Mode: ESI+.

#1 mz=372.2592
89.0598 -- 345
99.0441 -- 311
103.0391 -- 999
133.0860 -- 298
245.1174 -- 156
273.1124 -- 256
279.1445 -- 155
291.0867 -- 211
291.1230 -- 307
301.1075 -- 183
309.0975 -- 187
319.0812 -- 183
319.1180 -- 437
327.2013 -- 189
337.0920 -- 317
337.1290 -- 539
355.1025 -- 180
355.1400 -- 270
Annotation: Likely formula C16H34O8 ([M+NH4]+, ion C16H38NO8+). Some main peaks are unassigned, so the spectrum may be mixed. Eluted at 3.4 min.

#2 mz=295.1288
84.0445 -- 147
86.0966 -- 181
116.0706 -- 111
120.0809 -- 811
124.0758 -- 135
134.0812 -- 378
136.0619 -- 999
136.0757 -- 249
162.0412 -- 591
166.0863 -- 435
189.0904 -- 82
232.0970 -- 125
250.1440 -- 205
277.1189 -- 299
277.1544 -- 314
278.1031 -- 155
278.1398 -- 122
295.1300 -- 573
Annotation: Likely formula C14H18N2O5 ([M+H]+, ion C14H19N2O5+). Class: Carboxylic acids and derivatives. (p = 0.83). Eluted at 3.2 min.
Ranked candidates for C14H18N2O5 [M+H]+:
  Glutamylphenylalanine, NC(CCC(=O)NC(Cc1ccccc1)C(=O)O)C(=O)O 0.25
  other 0.75
Peak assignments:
  84.0445: C4H6NO+
  86.0966: C5H12N+
  116.0706: C5H10NO2+
  120.0809: C8H10N+
  124.0758: C7H10NO+
  134.0812: C5H12NO3+
  136.0757: C8H10NO+
  166.0863: C9H12NO2+
  189.0904: C12H13O2+
  232.0970: C13H14NO3+
  277.1189: C14H17N2O4+
  278.1031: C14H16NO5+
  295.1300: precursor

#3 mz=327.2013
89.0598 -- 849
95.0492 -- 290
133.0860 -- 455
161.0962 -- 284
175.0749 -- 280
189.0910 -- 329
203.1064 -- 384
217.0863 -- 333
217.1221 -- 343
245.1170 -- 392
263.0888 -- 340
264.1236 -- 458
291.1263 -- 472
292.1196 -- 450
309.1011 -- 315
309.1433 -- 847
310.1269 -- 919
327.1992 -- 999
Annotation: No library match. No formula scored well. By mass alone: 133.0860 C6H13O3+, 95.0492 C6H7O+, 89.0598 C4H9O2+. Eluted at 3.4 min.

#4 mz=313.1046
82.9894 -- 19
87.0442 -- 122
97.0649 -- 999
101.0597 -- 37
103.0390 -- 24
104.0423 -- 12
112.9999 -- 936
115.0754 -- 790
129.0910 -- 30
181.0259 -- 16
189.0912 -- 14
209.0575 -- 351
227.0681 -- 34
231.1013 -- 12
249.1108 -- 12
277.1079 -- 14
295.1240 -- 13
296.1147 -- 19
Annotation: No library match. Formula candidates: C11H22O8P+ (84% of fragment height); C16H18NaO5+ (92% of fragment height). By mass alone: 115.0754 C6H11O2+, 97.0649 C6H9O+, 87.0442 C4H7O2+. Eluted at 3.6 min.

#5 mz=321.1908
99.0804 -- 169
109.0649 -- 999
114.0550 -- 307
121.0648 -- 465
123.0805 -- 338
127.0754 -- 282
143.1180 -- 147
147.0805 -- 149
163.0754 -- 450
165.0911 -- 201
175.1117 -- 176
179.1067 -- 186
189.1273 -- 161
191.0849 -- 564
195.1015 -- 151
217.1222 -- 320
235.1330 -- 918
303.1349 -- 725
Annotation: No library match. No formula scored well. By mass alone: 143.1180 C7H15N2O+, 127.0754 C7H11O2+, 121.0648 C8H9O+, 114.0550 C5H8NO2+, 109.0649 C7H9O+, 99.0804 C6H11O+. Eluted at 3.7 min.

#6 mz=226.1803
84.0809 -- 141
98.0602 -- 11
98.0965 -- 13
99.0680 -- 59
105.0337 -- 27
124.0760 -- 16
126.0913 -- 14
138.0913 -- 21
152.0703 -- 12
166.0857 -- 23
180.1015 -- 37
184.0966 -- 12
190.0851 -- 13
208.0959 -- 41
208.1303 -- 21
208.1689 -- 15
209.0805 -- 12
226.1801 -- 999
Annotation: Likely formula C13H23NO2 ([M+H]+, ion C13H24NO2+). (p = 0.77). Eluted at 3.4 min.
Peak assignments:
  84.0809: C5H10N+
  98.0602: C5H8NO+
  98.0965: C6H12N+
  105.0337: C7H5O+
  124.0760: C7H10NO+
  126.0913: C7H12NO+
  138.0913: C8H12NO+
  208.1689: C13H22NO+
  226.1801: precursor

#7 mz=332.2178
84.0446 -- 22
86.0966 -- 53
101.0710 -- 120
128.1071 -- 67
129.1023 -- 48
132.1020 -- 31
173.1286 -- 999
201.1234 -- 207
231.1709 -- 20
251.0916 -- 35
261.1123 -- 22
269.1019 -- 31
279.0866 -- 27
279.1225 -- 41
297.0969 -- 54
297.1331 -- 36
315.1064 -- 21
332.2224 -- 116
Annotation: Likely formula C15H29N3O5 ([M+H]+, ion C15H30N3O5+). (p = 0.95). Eluted at 3.6 min.
Ranked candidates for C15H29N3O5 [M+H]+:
  Thr-Val-Leu, CC(C)CC(NC(=O)C(NC(=O)C(N)C(C)O)C(C)C)C(=O)O 0.21
  Thr-Val-Ile, CCC(C)C(NC(=O)C(NC(=O)C(N)C(C)O)C(C)C)C(=O)O 0.09
  other 0.70
Peak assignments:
  86.0966: C5H12N+
  101.0710: C4H9N2O+
  128.1071: C7H14NO+
  129.1023: C6H13N2O+
  173.1286: C8H17N2O2+
  201.1234: C9H17N2O3+

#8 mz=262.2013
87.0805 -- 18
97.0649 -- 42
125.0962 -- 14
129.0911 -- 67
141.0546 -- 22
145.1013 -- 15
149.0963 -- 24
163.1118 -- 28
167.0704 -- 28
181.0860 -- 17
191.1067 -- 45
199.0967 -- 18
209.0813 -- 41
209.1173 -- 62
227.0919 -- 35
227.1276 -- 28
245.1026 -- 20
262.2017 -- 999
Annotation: Best ion formula, uncertain: C13H28NO4+. This scan alone may not settle the call. Eluted at 3.5 min.

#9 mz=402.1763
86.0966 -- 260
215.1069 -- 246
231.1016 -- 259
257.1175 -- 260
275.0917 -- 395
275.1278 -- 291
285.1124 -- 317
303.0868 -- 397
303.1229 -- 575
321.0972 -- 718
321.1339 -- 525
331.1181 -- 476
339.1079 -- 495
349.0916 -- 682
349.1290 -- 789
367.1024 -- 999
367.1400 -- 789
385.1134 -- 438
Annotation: Ion formula C18H28NO9+; adduct and structure open. (p = 0.99). Eluted at 3.2 min.
Peak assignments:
  215.1069: C14H15O2+
  257.1175: C16H17O3+
  275.0917: C15H15O5+
  275.1278: C16H19O4+
  285.1124: C17H17O4+
  303.0868: C16H15O6+
  303.1229: C17H19O5+
  321.0972: C16H17O7+
  321.1339: C17H21O6+
  331.1181: C18H19O6+
  339.1079: C16H19O8+
  349.1290: C18H21O7+
  367.1400: C18H23O8+

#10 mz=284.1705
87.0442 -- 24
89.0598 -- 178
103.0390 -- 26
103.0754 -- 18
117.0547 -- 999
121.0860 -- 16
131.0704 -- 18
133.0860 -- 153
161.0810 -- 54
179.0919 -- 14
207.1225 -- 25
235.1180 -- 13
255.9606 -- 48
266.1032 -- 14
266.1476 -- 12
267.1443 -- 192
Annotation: [M+NH4]+ of C11H22O7; best candidate, uncertain: COC(=O)COCCOCCOCCOCCO. (p = 0.69). Eluted at 3.4 min.
Ranked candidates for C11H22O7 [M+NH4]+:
  COC(=O)COCCOCCOCCOCCO 0.69
  other 0.31
Peak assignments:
  89.0598: C4H9O2+
  117.0547: C5H9O3+
  133.0860: C6H13O3+
  267.1443: C11H23O7+

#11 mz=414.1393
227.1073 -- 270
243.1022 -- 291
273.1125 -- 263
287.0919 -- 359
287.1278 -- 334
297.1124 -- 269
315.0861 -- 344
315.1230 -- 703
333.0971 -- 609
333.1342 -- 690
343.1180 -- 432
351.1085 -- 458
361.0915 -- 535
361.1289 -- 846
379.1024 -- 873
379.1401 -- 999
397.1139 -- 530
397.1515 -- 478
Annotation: Ion formula C18H24NO10+; adduct and structure open. (p = 0.98). Eluted at 3.2 min.
Peak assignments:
  227.1073: C15H15O2+
  243.1022: C15H15O3+
  273.1125: C16H17O4+
  287.0919: C16H15O5+
  287.1278: C17H19O4+
  315.0861: C17H15O6+
  333.0971: C17H17O7+
  351.1085: C17H19O8+
  361.0915: C18H17O8+
  379.1024: C18H19O9+
  397.1139: C18H21O10+

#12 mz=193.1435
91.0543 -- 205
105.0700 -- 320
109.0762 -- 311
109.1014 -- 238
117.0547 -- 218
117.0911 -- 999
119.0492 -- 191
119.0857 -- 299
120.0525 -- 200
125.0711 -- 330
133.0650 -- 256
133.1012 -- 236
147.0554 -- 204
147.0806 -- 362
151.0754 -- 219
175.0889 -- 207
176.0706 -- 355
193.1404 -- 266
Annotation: Likely formula C9H20O4 ([M+H]+, ion C9H21O4+). Some main peaks are unassigned, so the spectrum may be mixed. Eluted at 3.5 min.

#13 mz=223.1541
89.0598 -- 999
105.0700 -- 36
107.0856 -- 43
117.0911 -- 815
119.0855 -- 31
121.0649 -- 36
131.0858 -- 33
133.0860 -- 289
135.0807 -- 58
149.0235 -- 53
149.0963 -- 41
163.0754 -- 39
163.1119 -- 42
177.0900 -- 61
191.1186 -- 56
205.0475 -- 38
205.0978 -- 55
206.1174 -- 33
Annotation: [M+H]+ of C10H22O5; best candidate, uncertain: 3,6,9,12-Tetraoxatetradecan-1-ol, CCOCCOCCOCCOCCO. Class: Organooxygen compounds. (p = 0.58). Eluted at 3.5 min.
Ranked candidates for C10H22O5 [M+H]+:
  3,6,9,12-Tetraoxatetradecan-1-ol, CCOCCOCCOCCOCCO 0.58
  other 0.42
Peak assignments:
  89.0598: C4H9O2+
  107.0856: C8H11+
  117.0911: C6H13O2+
  133.0860: C6H13O3+
  135.0807: C9H11O+

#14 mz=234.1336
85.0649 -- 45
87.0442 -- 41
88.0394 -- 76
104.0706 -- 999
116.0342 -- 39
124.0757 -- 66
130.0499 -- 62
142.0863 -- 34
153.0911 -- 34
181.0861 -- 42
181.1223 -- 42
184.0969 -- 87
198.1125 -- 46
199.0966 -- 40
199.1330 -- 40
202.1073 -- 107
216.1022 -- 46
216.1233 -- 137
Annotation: [M+H]+ of C10H19NO5; best candidate, uncertain: Methyl pantothenate, COC(=O)CCNC(=O)C(O)C(C)(C)CO. (p = 0.63). Eluted at 3.2 min.
Ranked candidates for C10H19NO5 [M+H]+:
  Methyl pantothenate, COC(=O)CCNC(=O)C(O)C(C)(C)CO 0.63
  other 0.37
Peak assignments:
  85.0649: C5H9O+
  87.0442: C4H7O2+
  88.0394: C3H6NO2+
  104.0706: C4H10NO2+
  124.0757: C7H10NO+
  130.0499: C5H8NO3+
  181.0861: C10H13O3+
  184.0969: C9H14NO3+
  198.1125: C10H16NO3+
  199.0966: C10H15O4+
  202.1073: C9H16NO4+
  216.1233: C10H18NO4+

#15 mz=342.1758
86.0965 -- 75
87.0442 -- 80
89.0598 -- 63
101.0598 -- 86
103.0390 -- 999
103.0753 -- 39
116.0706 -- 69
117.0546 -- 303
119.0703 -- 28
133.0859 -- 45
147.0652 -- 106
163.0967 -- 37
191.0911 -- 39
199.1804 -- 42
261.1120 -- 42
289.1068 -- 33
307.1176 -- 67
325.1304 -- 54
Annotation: Tentatively COC(=O)COCCOCCOCCOCCOCC(=O)O or a related isomer (C13H24O9, [M+NH4]+). Class: Carboxylic acids and derivatives. (p = 0.51). Eluted at 3.8 min.
Ranked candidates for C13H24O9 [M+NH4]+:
  COC(=O)COCCOCCOCCOCCOCC(=O)O 0.27
  other 0.73
Peak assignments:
  87.0442: C4H7O2+
  89.0598: C4H9O2+
  101.0598: C5H9O2+
  103.0390: C4H7O3+
  117.0546: C5H9O3+
  133.0859: C6H13O3+
  147.0652: C6H11O4+

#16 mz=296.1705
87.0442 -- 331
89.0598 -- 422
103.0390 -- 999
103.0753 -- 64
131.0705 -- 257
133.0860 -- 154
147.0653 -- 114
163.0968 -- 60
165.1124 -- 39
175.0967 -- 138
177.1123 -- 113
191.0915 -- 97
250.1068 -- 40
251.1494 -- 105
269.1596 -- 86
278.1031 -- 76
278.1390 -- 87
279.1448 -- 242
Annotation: [M+NH4]+ of C12H22O7; best candidate, uncertain: 1,4,7,10,13,16-hexaoxacyclooctadecan-2-one, O=C1COCCOCCOCCOCCOCCO1. (p = 0.65). Eluted at 3.7 min.
Ranked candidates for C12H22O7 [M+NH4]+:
  1,4,7,10,13,16-hexaoxacyclooctadecan-2-one, O=C1COCCOCCOCCOCCOCCO1 0.65
  other 0.35
Peak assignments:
  87.0442: C4H7O2+
  89.0598: C4H9O2+
  103.0390: C4H7O3+
  103.0753: C5H11O2+
  131.0705: C6H11O3+
  133.0860: C6H13O3+
  147.0653: C6H11O4+
  163.0968: C7H15O4+
  175.0967: C8H15O4+
  177.1123: C8H17O4+
  191.0915: C8H15O5+
  251.1494: C11H23O6+
  269.1596: C11H25O7+
  279.1448: C12H23O7+

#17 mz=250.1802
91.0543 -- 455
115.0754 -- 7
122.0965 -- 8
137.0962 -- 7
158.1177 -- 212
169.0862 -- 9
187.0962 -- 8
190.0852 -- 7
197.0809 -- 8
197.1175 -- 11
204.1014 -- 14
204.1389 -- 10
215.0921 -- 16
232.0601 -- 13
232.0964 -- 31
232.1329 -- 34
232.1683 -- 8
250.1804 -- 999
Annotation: Likely formula C15H24NO2 ([M]+, ion C15H24NO2+). (p = 0.88). Eluted at 3.6 min.
Ranked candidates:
  C[N+](C)(CCCCCC(=O)O)Cc1ccccc1 as [M]+ (in silico) 0.21
  8-(benzylamino)octanoic acid, O=C(O)CCCCCCCNCc1ccccc1 as [M+H]+ 0.03
  other 0.76
Peak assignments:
  91.0543: C7H7+
  158.1177: C8H16NO2+
  250.1804: precursor

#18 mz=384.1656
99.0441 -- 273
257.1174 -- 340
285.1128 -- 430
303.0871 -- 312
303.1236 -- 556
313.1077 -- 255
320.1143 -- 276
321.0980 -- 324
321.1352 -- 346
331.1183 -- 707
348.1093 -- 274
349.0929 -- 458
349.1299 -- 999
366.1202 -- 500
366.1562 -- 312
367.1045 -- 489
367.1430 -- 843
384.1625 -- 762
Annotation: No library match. No formula scored well. Neutral losses: H2O to 366.1562. By mass alone: 99.0441 C5H7O2+. Eluted at 3.1 min.

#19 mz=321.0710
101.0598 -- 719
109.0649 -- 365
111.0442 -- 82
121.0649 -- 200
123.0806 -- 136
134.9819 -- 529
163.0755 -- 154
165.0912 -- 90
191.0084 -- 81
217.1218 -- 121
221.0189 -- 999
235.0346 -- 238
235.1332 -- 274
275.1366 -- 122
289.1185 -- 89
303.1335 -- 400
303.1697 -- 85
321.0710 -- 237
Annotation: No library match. Formula candidates: C10H19NaO8P+ (73% of fragment height). By mass alone: 123.0806 C8H11O+, 121.0649 C8H9O+, 111.0442 C6H7O2+, 109.0649 C7H9O+, 101.0598 C5H9O2+. Eluted at 3.5 min.

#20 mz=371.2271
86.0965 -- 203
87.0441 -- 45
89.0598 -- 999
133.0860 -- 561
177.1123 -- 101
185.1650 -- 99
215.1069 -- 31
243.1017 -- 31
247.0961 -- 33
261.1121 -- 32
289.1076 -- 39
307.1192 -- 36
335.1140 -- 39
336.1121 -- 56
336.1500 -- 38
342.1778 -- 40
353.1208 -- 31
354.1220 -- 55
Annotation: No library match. No formula scored well. By mass alone: 133.0860 C6H13O3+, 89.0598 C4H9O2+, 86.0965 C5H12N+. Eluted at 3.6 min.

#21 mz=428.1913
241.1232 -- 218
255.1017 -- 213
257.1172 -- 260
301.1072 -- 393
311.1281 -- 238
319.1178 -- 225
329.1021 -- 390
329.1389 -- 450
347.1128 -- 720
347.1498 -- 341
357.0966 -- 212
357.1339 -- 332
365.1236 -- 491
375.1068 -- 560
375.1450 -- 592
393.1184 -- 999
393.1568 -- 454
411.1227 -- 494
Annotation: Likely formula C20H26O9 ([M+NH4]+, ion C20H30NO9+). (p = 0.96). Eluted at 3.7 min.
Peak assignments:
  301.1072: C17H17O5+
  311.1281: C19H19O4+
  319.1178: C17H19O6+
  329.1021: C18H17O6+
  329.1389: C19H21O5+
  347.1128: C18H19O7+
  347.1498: C19H23O6+
  357.1339: C20H21O6+
  365.1236: C18H21O8+
  375.1450: C20H23O7+

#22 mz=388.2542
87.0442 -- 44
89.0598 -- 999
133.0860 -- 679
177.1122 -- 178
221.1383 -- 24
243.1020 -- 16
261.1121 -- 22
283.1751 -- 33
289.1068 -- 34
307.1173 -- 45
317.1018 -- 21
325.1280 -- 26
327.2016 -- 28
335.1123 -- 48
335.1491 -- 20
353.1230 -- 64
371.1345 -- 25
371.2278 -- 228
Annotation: [M+NH4]+ of C16H34O9; best candidate, uncertain: Octaethylene glycol, OCCOCCOCCOCCOCCOCCOCCOCCO. (p = 0.61). Eluted at 3.6 min.
Ranked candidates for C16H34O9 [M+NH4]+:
  Octaethylene glycol, OCCOCCOCCOCCOCCOCCOCCOCCO 0.61
  other 0.39
Peak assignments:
  87.0442: C4H7O2+
  89.0598: C4H9O2+
  133.0860: C6H13O3+
  177.1122: C8H17O4+
  371.2278: C16H35O9+

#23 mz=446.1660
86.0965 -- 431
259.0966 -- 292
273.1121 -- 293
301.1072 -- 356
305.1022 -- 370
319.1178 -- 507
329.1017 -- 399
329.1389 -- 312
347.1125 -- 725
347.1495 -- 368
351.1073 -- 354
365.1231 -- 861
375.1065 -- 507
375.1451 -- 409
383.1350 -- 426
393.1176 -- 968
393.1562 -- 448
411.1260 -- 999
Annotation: Ion formula C19H28NO11+; adduct and structure open. (p = 0.95). Eluted at 3.7 min.
Peak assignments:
  273.1121: C16H17O4+
  301.1072: C17H17O5+
  305.1022: C16H17O6+
  319.1178: C17H19O6+
  329.1017: C18H17O6+
  347.1125: C18H19O7+
  351.1073: C17H19O8+
  365.1231: C18H21O8+
  393.1176: C19H21O9+

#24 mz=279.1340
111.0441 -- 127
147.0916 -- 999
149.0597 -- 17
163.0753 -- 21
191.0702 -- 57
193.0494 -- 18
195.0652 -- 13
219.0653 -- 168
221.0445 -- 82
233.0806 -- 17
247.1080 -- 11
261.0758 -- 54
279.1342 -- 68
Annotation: [M+H]+ of C14H18N2O4; best candidate, uncertain: alpha-ribazole, Cc1cc2ncn(C3OC(CO)C(O)C3O)c2cc1C. (p = 0.68). Eluted at 3.3 min.
Ranked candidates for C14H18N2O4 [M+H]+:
  alpha-ribazole, Cc1cc2ncn(C3OC(CO)C(O)C3O)c2cc1C 0.68
  other 0.32
Peak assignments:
  111.0441: C6H7O2+
  147.0916: C9H11N2+
  191.0702: C11H11O3+
  219.0653: C12H11O4+
  279.1342: precursor

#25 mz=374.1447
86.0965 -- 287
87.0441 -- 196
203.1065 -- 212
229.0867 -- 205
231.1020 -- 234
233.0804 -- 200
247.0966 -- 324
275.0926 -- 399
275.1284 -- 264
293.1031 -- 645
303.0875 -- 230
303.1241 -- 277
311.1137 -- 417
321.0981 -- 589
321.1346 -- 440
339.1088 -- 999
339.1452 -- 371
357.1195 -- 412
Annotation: Ion formula C16H24NO9+; adduct and structure open. Eluted at 3.2 min.

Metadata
Source given for the study: environmental samples
Acquired on: Q Exactive
Study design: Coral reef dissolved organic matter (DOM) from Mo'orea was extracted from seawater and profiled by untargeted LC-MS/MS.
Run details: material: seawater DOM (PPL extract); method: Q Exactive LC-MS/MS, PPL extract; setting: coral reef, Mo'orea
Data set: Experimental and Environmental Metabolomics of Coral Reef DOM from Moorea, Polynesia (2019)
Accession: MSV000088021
